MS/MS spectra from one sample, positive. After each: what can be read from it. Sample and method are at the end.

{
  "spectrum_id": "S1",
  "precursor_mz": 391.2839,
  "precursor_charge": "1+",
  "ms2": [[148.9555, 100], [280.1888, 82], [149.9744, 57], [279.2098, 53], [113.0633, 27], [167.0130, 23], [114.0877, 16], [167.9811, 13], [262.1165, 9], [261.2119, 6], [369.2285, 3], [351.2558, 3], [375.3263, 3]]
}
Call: Tentative composition C24H39O4+. Some main peaks are unassigned, so the spectrum may be mixed. Eluted at 19.1 min.

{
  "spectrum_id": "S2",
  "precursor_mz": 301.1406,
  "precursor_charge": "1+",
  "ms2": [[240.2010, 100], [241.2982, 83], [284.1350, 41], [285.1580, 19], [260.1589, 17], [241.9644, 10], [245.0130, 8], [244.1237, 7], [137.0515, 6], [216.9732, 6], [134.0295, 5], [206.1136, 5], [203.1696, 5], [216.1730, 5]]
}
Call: Composition C16H22NaO4+; not identified further. This ion alone may not settle the call. Some main peaks are unassigned, so the spectrum may be mixed. Eluted at 19.3 min.

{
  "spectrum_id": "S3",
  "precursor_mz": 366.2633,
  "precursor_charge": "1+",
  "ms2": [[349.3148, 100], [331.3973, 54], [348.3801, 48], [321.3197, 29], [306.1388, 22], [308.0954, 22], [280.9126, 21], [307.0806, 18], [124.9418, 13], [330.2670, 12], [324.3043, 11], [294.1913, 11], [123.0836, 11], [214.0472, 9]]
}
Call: Tentative composition C21H36NO4+. Some main peaks are unassigned, so the spectrum may be mixed. Eluted at 19.5 min.

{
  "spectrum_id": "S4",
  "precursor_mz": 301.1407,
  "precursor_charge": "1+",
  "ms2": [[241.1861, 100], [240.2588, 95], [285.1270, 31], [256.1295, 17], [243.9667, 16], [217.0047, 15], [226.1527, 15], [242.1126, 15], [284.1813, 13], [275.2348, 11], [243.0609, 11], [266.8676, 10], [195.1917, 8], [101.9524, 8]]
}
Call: Composition C16H22NaO4+; not identified further. This ion alone may not settle the call. Some main peaks are unassigned, so the spectrum may be mixed. Eluted at 19.7 min.

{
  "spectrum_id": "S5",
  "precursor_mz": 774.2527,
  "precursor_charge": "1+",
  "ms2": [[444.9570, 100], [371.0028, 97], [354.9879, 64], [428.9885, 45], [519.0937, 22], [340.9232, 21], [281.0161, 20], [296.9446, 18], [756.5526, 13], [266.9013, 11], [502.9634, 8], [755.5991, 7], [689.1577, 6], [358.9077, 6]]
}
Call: Reads as siloxane background ion. This scan alone may not settle the call. Estimated probability 0.93. Eluted at 19.8 min.

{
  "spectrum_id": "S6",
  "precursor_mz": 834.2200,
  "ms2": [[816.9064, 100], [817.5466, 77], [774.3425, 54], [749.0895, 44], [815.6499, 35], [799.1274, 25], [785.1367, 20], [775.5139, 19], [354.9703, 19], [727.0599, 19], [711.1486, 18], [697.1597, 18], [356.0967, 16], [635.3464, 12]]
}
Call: Reads as siloxane background ion. This scan alone may not settle the call. Estimated probability 0.91. Eluted at 19.9 min.

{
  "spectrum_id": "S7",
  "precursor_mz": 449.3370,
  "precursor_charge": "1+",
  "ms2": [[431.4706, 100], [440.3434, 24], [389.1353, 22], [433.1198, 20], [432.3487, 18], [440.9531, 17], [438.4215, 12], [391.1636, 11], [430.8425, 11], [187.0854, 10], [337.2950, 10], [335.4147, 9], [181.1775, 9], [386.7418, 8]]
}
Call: Tentative composition C26H45N2O4+. This scan alone may not settle the call. Some main peaks are unassigned, so the spectrum may be mixed. Eluted at 20.0 min.

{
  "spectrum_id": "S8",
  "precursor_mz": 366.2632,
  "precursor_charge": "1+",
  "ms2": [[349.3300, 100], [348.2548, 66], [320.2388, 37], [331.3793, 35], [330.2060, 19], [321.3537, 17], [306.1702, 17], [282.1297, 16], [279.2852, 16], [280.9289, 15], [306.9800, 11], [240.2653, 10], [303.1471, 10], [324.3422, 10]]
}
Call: Tentative composition C21H36NO4+. Some main peaks are unassigned, so the spectrum may be mixed. Eluted at 20.3 min.

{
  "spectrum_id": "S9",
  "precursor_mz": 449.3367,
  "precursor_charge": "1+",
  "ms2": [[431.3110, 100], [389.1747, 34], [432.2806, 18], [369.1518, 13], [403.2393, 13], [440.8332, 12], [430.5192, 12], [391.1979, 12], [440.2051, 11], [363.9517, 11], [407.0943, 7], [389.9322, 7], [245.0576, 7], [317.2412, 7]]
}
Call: Tentative composition C26H45N2O4+. Some main peaks are unassigned, so the spectrum may be mixed. Eluted at 20.4 min.

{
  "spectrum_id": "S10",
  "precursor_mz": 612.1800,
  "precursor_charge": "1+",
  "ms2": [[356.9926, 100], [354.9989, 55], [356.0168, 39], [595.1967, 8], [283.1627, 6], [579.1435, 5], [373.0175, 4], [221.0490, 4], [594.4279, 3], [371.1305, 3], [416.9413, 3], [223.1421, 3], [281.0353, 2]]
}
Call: Reads as siloxane background ion. This scan alone may not settle the call. Estimated probability 0.93. Eluted at 20.5 min.

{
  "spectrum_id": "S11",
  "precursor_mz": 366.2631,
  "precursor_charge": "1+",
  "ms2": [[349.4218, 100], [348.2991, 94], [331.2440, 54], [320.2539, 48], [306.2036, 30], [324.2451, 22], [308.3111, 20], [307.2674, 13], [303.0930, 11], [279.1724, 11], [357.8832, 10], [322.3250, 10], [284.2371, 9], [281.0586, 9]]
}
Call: Tentative composition C21H36NO4+. Some main peaks are unassigned, so the spectrum may be mixed. Eluted at 20.9 min.

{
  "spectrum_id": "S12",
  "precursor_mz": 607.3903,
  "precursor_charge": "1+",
  "ms2": [[495.2660, 100, "C30H40O4P+ loss of C8H16"], [551.3292, 28, "C34H48O4P+ loss of C4H8"], [439.2035, 23, "C26H32O4P+ loss of C12H24"], [607.3942, 3, "C38H56O4P+ (precursor)"], [383.1407, 3]]
}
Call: Ion C38H56O4P+, likely [M+H]+ of C38H55O4P; structure open. Estimated probability 0.88. Eluted at 21.1 min.
Chance of each structure for C38H55O4P [M+H]+: CC(C)(C)c1ccc(OP(=O)(Oc2ccc(C(C)(C)C)cc2C(C)(C)C)Oc2ccc(C(C)(C)C)cc2C(C)(C)C)cc1 (in silico) 16% | (2-tert-butylphenyl) bis(2,4-ditert-butylphenyl) phosphate, CC(C)(C)c1ccc(OP(=O)(Oc2ccccc2C(C)(C)C)Oc2ccc(C(C)(C)C)cc2C(C)(C)C)c(C(C)(C)C)c1 4% | other 80%

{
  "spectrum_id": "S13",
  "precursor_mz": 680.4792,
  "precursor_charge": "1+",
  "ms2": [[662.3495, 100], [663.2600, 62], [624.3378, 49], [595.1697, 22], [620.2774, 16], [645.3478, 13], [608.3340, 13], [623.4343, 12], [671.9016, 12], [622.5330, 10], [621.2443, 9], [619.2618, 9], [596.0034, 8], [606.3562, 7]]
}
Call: Composition C42H67NO4P+; not identified further. This ion alone may not settle the call. Some main peaks are unassigned, so the spectrum may be mixed. Eluted at 21.2 min.

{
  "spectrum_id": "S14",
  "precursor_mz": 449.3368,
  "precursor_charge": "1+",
  "ms2": [[431.3263, 100, "C26H43N2O3+ loss of H2O"], [389.1325, 26], [440.4127, 23], [432.3642, 20], [413.3914, 13], [290.2021, 10], [364.1259, 9], [369.2744, 8, "C20H37N2O4+ loss of C6H8"], [391.1151, 8], [375.3887, 8], [333.2267, 8], [441.3307, 7], [430.4232, 7], [403.3436, 7]]
}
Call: Tentative composition C26H45N2O4+. Estimated probability 0.80. Eluted at 21.2 min.

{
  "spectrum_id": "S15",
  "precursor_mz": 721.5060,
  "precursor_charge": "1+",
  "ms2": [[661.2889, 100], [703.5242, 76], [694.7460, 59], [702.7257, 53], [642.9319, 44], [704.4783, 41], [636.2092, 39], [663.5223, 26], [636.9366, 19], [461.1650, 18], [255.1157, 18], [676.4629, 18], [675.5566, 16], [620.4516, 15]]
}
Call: Losses from the precursor: NH3 to 704.4783. Eluted at 21.3 min.

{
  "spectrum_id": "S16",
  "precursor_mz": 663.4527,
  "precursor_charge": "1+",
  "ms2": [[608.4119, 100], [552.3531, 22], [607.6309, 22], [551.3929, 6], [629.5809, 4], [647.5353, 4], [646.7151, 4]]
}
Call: Likely Tris(2,4-di-tert-butylphenyl)phosphate, CC(C)(C)c1ccc(OP(=O)(Oc2ccc(C(C)(C)C)cc2C(C)(C)C)Oc2ccc(C(C)(C)C)cc2C(C)(C)C)c(C(C)(C)C)c1 (C42H63O4P, [M+H]+). This scan alone may not settle the call. Estimated probability 0.77. Eluted at 21.5 min.
Chance of each structure for C42H63O4P [M+H]+: Tris(2,4-di-tert-butylphenyl)phosphate, CC(C)(C)c1ccc(OP(=O)(Oc2ccc(C(C)(C)C)cc2C(C)(C)C)Oc2ccc(C(C)(C)C)cc2C(C)(C)C)c(C(C)(C)C)c1 77% | other 23%

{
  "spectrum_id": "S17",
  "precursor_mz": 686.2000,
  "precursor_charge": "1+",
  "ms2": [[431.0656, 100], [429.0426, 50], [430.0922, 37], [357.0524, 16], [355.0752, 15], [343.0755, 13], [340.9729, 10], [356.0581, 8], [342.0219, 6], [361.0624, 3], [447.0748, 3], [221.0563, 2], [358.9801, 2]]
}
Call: Reads as siloxane background ion. This scan alone may not settle the call. Estimated probability 0.93. Eluted at 21.6 min.

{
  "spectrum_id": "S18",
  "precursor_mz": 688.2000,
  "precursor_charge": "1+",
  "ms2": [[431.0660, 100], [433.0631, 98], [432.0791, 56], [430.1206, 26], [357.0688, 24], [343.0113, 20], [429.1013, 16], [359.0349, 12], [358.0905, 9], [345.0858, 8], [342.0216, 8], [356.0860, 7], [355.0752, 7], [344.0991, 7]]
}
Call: Ranked ion formulas (unconfirmed): C36H34NO13+ (92% of fragment height). Eluted at 21.6 min.

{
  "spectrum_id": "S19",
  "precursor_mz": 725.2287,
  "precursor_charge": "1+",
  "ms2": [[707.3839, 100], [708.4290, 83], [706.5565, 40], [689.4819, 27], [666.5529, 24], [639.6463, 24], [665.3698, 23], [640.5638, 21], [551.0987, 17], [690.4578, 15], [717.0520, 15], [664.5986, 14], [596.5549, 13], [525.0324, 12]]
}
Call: Tentative composition C33H41O18+. This scan alone may not settle the call. Some main peaks are unassigned, so the spectrum may be mixed. Eluted at 21.6 min.

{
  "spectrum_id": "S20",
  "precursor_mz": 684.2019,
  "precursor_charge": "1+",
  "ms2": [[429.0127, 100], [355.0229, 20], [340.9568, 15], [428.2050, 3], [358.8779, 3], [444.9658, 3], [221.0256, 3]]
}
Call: Reads as siloxane background ion. This scan alone may not settle the call. Estimated probability 0.93. Eluted at 21.7 min.

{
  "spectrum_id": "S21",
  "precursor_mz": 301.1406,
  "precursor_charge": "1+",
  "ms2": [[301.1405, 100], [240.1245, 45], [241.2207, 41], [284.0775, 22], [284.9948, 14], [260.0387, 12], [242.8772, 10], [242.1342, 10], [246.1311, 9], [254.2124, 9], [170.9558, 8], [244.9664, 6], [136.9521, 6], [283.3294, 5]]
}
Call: Composition C16H22NaO4+; not identified further. This ion alone may not settle the call. Some main peaks are unassigned, so the spectrum may be mixed. Eluted at 21.8 min.

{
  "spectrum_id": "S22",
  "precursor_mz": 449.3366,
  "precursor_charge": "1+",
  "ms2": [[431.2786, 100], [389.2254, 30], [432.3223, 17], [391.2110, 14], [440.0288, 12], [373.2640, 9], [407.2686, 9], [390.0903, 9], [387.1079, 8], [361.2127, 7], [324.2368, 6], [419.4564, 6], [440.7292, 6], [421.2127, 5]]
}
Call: Tentative composition C26H45N2O4+. This scan alone may not settle the call. Some main peaks are unassigned, so the spectrum may be mixed. Eluted at 22.3 min.

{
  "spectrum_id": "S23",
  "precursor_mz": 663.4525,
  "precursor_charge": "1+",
  "ms2": [[496.2691, 100], [552.3323, 88, "C34H49O4P+•"], [495.2661, 40, "C30H40O4P+ loss of C12H24"], [608.3952, 29, "C38H57O4P+•"], [551.3288, 20, "C34H48O4P+ loss of C8H16"], [440.2065, 13], [647.5468, 10], [395.2644, 8], [439.2034, 6, "C26H32O4P+"], [629.5351, 4], [140.9673, 3], [607.3891, 3], [377.2539, 3], [156.9620, 2]]
}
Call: Likely Tris(2,4-di-tert-butylphenyl)phosphate, CC(C)(C)c1ccc(OP(=O)(Oc2ccc(C(C)(C)C)cc2C(C)(C)C)Oc2ccc(C(C)(C)C)cc2C(C)(C)C)c(C(C)(C)C)c1 (C42H63O4P, [M+H]+). Likely class: Organic phosphoric acids and derivatives. Estimated probability 0.81. Eluted at 22.3 min.
Chance of each structure for C42H63O4P [M+H]+: Tris(2,4-di-tert-butylphenyl)phosphate, CC(C)(C)c1ccc(OP(=O)(Oc2ccc(C(C)(C)C)cc2C(C)(C)C)Oc2ccc(C(C)(C)C)cc2C(C)(C)C)c(C(C)(C)C)c1 81% | other 19%

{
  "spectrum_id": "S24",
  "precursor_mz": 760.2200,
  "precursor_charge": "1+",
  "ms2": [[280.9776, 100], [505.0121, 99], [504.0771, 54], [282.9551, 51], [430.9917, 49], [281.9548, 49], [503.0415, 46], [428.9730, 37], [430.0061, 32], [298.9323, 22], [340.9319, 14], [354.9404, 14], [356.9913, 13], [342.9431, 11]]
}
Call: Reads as siloxane background ion. This scan alone may not settle the call. Estimated probability 0.93. Eluted at 22.6 min.

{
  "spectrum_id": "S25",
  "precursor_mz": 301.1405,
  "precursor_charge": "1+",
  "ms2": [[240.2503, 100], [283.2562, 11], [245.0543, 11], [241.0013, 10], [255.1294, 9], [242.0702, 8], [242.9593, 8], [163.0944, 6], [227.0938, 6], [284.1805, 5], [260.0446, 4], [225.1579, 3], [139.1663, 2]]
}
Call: Tentative composition C16H22NaO4+. This scan alone may not settle the call. Some main peaks are unassigned, so the spectrum may be mixed. Eluted at 22.7 min.

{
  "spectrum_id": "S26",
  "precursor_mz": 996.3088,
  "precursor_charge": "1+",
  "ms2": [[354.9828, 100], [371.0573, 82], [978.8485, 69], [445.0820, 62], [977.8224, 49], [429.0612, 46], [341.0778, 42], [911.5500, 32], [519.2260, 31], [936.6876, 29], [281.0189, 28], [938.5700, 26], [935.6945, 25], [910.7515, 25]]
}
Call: Reads as siloxane background ion. This scan alone may not settle the call. Estimated probability 0.91. Eluted at 23.0 min.

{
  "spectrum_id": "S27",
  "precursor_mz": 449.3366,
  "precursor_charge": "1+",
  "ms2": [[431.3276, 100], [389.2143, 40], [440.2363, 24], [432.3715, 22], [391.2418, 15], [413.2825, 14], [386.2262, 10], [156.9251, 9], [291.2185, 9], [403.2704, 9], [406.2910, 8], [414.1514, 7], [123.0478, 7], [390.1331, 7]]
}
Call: Composition C26H45N2O4+; not identified further. Eluted at 23.1 min.

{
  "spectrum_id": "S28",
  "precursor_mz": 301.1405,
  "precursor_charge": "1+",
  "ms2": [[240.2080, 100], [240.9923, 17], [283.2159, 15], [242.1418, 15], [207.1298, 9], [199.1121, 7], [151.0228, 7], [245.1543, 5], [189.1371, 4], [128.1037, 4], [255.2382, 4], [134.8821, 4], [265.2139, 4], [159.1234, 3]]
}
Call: Composition C16H22NaO4+; not identified further. This ion alone may not settle the call. Some main peaks are unassigned, so the spectrum may be mixed. Eluted at 23.1 min.

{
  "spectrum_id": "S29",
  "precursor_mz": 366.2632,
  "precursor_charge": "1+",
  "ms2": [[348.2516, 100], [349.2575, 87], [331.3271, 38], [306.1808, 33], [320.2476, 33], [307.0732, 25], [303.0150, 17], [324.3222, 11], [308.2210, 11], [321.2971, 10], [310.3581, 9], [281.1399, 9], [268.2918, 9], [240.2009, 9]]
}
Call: Tentative composition C21H36NO4+. Some main peaks are unassigned, so the spectrum may be mixed. Eluted at 23.2 min.

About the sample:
Mass spectrometer: LTQ Velos ETD
Method: LC-MS/MS lipidomics, positive mode
Run type: blank
Data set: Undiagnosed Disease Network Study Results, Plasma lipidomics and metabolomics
